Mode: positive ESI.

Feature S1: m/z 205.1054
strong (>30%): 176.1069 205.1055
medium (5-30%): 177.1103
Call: The ion is C12H14NO2+. What was isolated is the M+1 isotope of that ion. Eluted at 66 s.

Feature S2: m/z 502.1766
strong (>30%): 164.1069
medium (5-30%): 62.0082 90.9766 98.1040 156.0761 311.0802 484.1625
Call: Candidate ion formulas, none certain: C31H24N3O4+, score 0.14. By mass alone: 156.0761 C6H10N3O2+. Eluted at 136 s.

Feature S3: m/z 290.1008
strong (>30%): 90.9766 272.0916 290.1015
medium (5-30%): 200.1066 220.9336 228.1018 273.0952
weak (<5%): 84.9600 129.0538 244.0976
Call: Best ion formula, uncertain: C13H17NNaO5+. This ion alone may not settle the call. Eluted at 215 s.

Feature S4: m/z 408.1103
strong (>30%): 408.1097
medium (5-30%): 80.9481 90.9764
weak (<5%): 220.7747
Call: The ion is C18H19N5NaO3S+. This ion alone may not settle the call. Eluted at 269 s.

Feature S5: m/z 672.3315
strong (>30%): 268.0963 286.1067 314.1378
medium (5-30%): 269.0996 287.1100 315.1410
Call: Candidate ion formulas, none certain: C34H51NNaO11+, score 0.12. Eluted at 279 s.

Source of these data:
Sample origin: Mus musculus
Acquired on: Q Exactive
Study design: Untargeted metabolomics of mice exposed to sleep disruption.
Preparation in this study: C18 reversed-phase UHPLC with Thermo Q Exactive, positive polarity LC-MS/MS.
Sample: material: standard mix; method: C18 reversed-phase UHPLC, positive mode, Q Exactive; strain: C57BL/6N; run type: standard
Project: ONR MouseStudy
Keywords: Sleep disruption
Repository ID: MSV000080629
